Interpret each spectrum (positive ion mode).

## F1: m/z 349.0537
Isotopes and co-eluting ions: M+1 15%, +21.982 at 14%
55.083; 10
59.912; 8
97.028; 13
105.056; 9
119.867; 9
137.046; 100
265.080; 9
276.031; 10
[M+H]+ of C10H13N4O8P; best candidate, uncertain: Inosine-5'-monophosphate, O=c1nc[nH]c2c1ncn2C1OC(COP(=O)(O)O)C(O)C1O. (p = 0.61). RT 11.7 min. Energy setting: 50.
Ranked candidates for C10H13N4O8P [M+H]+: Inosine-5'-monophosphate, O=c1nc[nH]c2c1ncn2C1OC(COP(=O)(O)O)C(O)C1O 61% | O=P(O)(O)OCC1OC(n2cnc3nc(O)ncc32)C(O)C1O 6% | Inosine 2'-phosphate, O=c1nc[nH]c2c1ncn2C1OC(CO)C(O)C1OP(=O)(O)O 4% | other 29%
Annotated peaks: 137.046 = C5H5N4O+ | 97.028 = C5H5O2+

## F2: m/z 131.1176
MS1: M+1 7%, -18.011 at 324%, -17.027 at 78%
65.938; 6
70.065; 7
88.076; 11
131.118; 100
Likely formula C6H14N2O ([M+H]+, ion C6H15N2O+). (p = 0.77). RT 11.7 min. Energy setting: 50.
Annotated peaks: 131.118 = C6H15N2O+ precursor | 88.076 = C4H10NO+ | 70.065 = C4H8N+

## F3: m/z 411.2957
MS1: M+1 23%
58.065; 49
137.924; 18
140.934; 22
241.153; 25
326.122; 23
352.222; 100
Composition C21H39N4O4+; not identified further. This scan alone may not settle the call. (p = 0.97). RT 11.7 min. Energy setting: 50.
Annotated peaks: 352.222 = C18H30N3O4+ | 241.153 = C12H21N2O3+ | 58.065 = C3H8N+

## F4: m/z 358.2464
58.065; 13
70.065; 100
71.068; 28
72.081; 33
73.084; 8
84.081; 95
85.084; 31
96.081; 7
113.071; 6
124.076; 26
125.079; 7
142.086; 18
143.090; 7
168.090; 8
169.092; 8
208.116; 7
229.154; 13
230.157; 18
Fragments with one fitting formula: 142.086 C7H12NO2+, 124.076 C7H10NO+, 113.071 C5H9N2O+, 84.081 C5H10N+, 72.081 C4H10N+, 70.065 C4H8N+, 58.065 C3H8N+. No formula scored well. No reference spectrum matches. The spectrum may be mixed. RT 11.7 min. Energy setting: 50.

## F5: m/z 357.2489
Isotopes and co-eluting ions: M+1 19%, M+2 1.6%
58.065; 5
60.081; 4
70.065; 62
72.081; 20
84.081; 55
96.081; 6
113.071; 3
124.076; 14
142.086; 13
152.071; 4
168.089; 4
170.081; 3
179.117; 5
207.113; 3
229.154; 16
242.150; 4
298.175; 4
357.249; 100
Ion formula probably C17H33N4O4+. This scan alone may not settle the call. (p = 0.80). RT 11.7 min. Energy setting: 50.
Annotated peaks: 357.249 = C17H33N4O4+ precursor | 298.175 = C14H24N3O4+ | 242.150 = C11H20N3O3+ | 229.154 = C11H21N2O3+ | 179.117 = C10H15N2O+ | 170.081 = C8H12NO3+ | 152.071 = C8H10NO2+ | 142.086 = C7H12NO2+ | 124.076 = C7H10NO+ | 113.071 = C5H9N2O+ | 96.081 = C6H10N+ | 84.081 = C5H10N+ | 72.081 = C4H10N+ | 70.065 = C4H8N+ | 60.081 = C3H10N+ | 58.065 = C3H8N+

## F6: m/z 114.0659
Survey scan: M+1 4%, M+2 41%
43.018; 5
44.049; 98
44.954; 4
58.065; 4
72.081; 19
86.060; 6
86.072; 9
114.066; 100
[M+H]+ of C4H7N3O, probably Creatinine, CN1CC(=O)NC1=N. (p = 0.87). RT 11.7 min. Energy setting: 50.
Ranked candidates for C4H7N3O [M+H]+: Creatinine, CN1CC(=O)NC1=N 87% | other 13%
Annotated peaks: 114.066 = C4H8N3O+ precursor | 86.072 = C3H8N3+ | 44.049 = C2H6N+ | 43.018 = C2H3O+

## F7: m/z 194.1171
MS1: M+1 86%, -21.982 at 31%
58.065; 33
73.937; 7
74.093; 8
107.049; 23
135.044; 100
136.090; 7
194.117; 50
Neutral losses: C3H9N to 135.044. Fragments with one fitting formula: 107.049 C7H7O+, 58.065 C3H8N+. No formula scored well. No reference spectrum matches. RT 11.7 min. Energy setting: 50.

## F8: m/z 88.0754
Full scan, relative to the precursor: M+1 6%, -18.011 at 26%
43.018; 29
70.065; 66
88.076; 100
Likely formula C4H9NO ([M+H]+, ion C4H10NO+). (p = 0.88). RT 11.7 min. Energy setting: 50.
Ranked candidates for C4H9NO [M+H]+: Dimethylacetamide, CC(=O)N(C)C 12% | 3-aminobutan-2-one, CC(=O)C(C)N 7% | pyrrolidin-3-ol, OC1CCNC1 4% | 2-(1-Aziridinyl)ethanol, OCCN1CC1 3% | other 74%
Annotated peaks: 88.076 = C4H10NO+ precursor | 70.065 = C4H8N+ | 43.018 = C2H3O+

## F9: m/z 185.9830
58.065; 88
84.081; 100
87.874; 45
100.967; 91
Likely inorganic or metal-containing ion. This scan alone may not settle the call. (p = 0.78) The spectrum may be mixed. RT 11.7 min. Energy setting: 50.

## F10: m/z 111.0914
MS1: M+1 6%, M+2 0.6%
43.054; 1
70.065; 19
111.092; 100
Composition C6H11N2+; not identified further. This scan alone may not settle the call. (p = 0.97). RT 11.7 min. Energy setting: 50.
Annotated peaks: 111.092 = C6H11N2+ precursor | 70.065 = C4H8N+ | 43.054 = C3H7+

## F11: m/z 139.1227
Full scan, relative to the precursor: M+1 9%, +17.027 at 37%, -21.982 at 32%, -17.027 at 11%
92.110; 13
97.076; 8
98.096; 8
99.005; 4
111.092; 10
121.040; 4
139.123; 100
Composition C8H15N2+; not identified further. (p = 0.94). RT 11.7 min. Energy setting: 50.
Annotated peaks: 139.123 = C8H15N2+ precursor | 111.092 = C6H11N2+ | 98.096 = C6H12N+ | 97.076 = C5H9N2+

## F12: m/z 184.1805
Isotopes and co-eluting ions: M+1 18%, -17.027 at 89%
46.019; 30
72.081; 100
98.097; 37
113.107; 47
Likely formula C10H21N3 ([M+H]+, ion C10H22N3+). (p = 0.82). RT 11.7 min. Energy setting: 50.
Annotated peaks: 113.107 = C6H13N2+ | 98.097 = C6H12N+ | 72.081 = C4H10N+

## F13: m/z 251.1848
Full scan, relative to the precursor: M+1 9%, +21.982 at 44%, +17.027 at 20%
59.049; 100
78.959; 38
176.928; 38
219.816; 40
Ion formula probably C12H27O5+. Much of the strong signal is not assigned to this ion. RT 11.7 min. Energy setting: 50.

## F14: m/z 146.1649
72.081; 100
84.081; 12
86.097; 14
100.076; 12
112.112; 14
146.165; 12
Likely spermidine, NCCCCNCCCN or a close isomer (C7H19N3, [M+H]+). Likely class: Organonitrogen compounds. (p = 0.80). RT 11.7 min. Energy setting: 50.
Ranked candidates for C7H19N3 [M+H]+: spermidine, NCCCCNCCCN 43% | other 57%
Annotated peaks: 146.165 = C7H20N3+ precursor | 86.097 = C5H12N+ | 72.081 = C4H10N+

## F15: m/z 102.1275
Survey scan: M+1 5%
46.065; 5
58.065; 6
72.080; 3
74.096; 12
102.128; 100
[M+H]+ of C6H15N, probably Triethylamine, CCN(CC)CC. (p = 0.71). RT 11.7 min. Energy setting: 50.
Ranked candidates for C6H15N [M+H]+: Triethylamine, CCN(CC)CC 71% | other 29%
Annotated peaks: 102.128 = C6H16N+ precursor | 74.096 = C4H12N+ | 72.080 = C4H10N+ | 58.065 = C3H8N+ | 46.065 = C2H8N+

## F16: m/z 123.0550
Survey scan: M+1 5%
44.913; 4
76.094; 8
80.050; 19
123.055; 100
Likely formula C6H6N2O ([M+H]+, ion C6H7N2O+). (p = 0.86). RT 11.7 min. Energy setting: 50.
Ranked candidates for C6H6N2O [M+H]+: Nicotinamide, NC(=O)c1cccnc1 43% | Isonicotinamide, NC(=O)c1ccncc1 9% | 4H-pyrrolo[1,2-e][1,2,5]oxadiazine, C1=NOc2cccn2C1 7% | other 41%
Annotated peaks: 123.055 = C6H7N2O+ precursor | 80.050 = C5H6N+

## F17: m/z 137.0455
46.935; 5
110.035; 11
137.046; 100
[M+H]+ of C5H4N4O; best candidate, uncertain: Allopurinol, Oc1ncnc2n[nH]cc12. This scan alone may not settle the call. (p = 0.59). RT 11.7 min. Energy setting: 50.
Ranked candidates for C5H4N4O [M+H]+: Allopurinol, Oc1ncnc2n[nH]cc12 59% | Hypoxanthine, Oc1ncnc2nc[nH]c12 9% | 8H-purin-2-ol, Oc1ncc2c(n1)=NCN=2 5% | other 27%
Annotated peaks: 137.046 = C5H5N4O+ precursor | 110.035 = C4H4N3O+

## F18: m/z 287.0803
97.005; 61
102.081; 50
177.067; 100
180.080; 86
Likely formula C9H20O6P2 ([M+H]+, ion C9H21O6P2+). (p = 0.71). RT 11.7 min. Energy setting: 50.
Ranked candidates for C9H20O6P2 [M+H]+: CCC1(COP(C)(=O)OC)COP(C)(=O)OC1 47% | other 53%
Annotated peaks: 177.067 = C7H14O3P+ | 97.005 = CH6O3P+

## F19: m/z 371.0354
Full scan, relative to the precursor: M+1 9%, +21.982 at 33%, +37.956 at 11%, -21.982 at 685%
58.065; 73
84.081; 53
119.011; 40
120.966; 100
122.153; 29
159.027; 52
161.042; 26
[M+Na]+ of C10H13N4O8P; best candidate, uncertain: Inosine-5'-monophosphate, O=c1nc[nH]c2c1ncn2C1OC(COP(=O)(O)O)C(O)C1O. (p = 0.51). RT 11.7 min. Energy setting: 50.
Ranked candidates for C10H13N4O8P [M+Na]+: Inosine-5'-monophosphate, O=c1nc[nH]c2c1ncn2C1OC(COP(=O)(O)O)C(O)C1O 51% | Inosine 2'-phosphate, O=c1nc[nH]c2c1ncn2C1OC(CO)C(O)C1OP(=O)(O)O 6% | O=P(O)(O)OCC1OC(Oc2ncnc3nc[nH]c23)C(O)C1O 4% | inosine 3'-monophosphate, O=P(O)(O)OC1C(CO)OC(n2cnc3c(O)ncnc32)C1O 3% | other 36%
Annotated peaks: 119.011 = C5H4NaO2+ | 84.081 = C5H10N+ | 58.065 = C3H8N+

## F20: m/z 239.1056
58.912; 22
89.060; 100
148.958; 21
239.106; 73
Ion formula probably C8H19N2O4S+. (p = 0.62) The spectrum may be mixed. RT 11.7 min. Energy setting: 50.
Ranked candidates for C8H18N2O4S [M+H]+: 4-(2-Hydroxyethyl)-1-piperazineethanesulfonic acid, O=S(=O)(O)CCN1CCN(CCO)CC1 12% | other 88%
Annotated peaks: 239.106 = C8H19N2O4S+ precursor | 89.060 = C4H9O2+

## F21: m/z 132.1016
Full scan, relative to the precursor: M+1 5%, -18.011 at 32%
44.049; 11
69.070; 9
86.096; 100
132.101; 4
Likely Leucine, CC(C)CC(N)C(=O)O or a close isomer (C6H13NO2, [M+H]+). (p = 0.82). RT 11.7 min. Energy setting: 50.
Ranked candidates for C6H13NO2 [M+H]+: Leucine, CC(C)CC(N)C(=O)O 82% | other 18%
Annotated peaks: 132.101 = C6H14NO2+ precursor | 86.096 = C5H12N+ | 69.070 = C5H9+ | 44.049 = C2H6N+

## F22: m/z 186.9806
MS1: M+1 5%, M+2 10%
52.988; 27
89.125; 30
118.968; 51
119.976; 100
Likely inorganic or metal-containing ion. (p = 0.65). RT 11.7 min. Energy setting: 50.

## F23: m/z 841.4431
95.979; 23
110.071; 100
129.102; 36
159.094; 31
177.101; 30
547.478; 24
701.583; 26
Fragments with one fitting formula: 129.102 C6H13N2O+, 110.071 C5H8N3+. No formula scored well. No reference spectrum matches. The spectrum may be mixed. RT 11.7 min. Energy setting: 50.

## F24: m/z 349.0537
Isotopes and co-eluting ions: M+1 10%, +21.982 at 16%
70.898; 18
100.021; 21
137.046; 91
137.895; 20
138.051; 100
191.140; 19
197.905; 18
Tentatively Inosine-5'-monophosphate, O=c1nc[nH]c2c1ncn2C1OC(COP(=O)(O)O)C(O)C1O or a related isomer (C10H13N4O8P, [M+H]+). (p = 0.68). RT 11.7 min. Energy setting: 50.
Ranked candidates for C10H13N4O8P [M+H]+: Inosine-5'-monophosphate, O=c1nc[nH]c2c1ncn2C1OC(COP(=O)(O)O)C(O)C1O 29% | Inosine 2'-phosphate, O=c1nc[nH]c2c1ncn2C1OC(CO)C(O)C1OP(=O)(O)O 5% | inosine 3'-monophosphate, O=P(O)(O)OC1C(CO)OC(n2cnc3c(O)ncnc32)C1O 3% | O=P(O)(O)OCC1OC(Oc2ncnc3nc[nH]c23)C(O)C1O 3% | other 60%
Annotated peaks: 137.046 = C5H5N4O+

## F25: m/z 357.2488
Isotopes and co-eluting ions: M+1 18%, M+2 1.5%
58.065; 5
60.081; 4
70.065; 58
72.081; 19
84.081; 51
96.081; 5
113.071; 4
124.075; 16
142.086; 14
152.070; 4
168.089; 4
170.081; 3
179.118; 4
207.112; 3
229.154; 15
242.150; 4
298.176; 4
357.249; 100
Likely formula C17H32N4O4 ([M+H]+, ion C17H33N4O4+). This spectrum alone may not be enough to confirm it. (p = 0.70). RT 11.7 min. Energy setting: 50.
Annotated peaks: 357.249 = C17H33N4O4+ precursor | 298.176 = C14H24N3O4+ | 242.150 = C11H20N3O3+ | 229.154 = C11H21N2O3+ | 179.118 = C10H15N2O+ | 170.081 = C8H12NO3+ | 152.070 = C8H10NO2+ | 142.086 = C7H12NO2+ | 124.075 = C7H10NO+ | 113.071 = C5H9N2O+ | 96.081 = C6H10N+ | 84.081 = C5H10N+ | 72.081 = C4H10N+ | 70.065 = C4H8N+ | 60.081 = C3H10N+ | 58.065 = C3H8N+

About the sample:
Acquired on: Thermo Orbitrap Exploris 240
Sample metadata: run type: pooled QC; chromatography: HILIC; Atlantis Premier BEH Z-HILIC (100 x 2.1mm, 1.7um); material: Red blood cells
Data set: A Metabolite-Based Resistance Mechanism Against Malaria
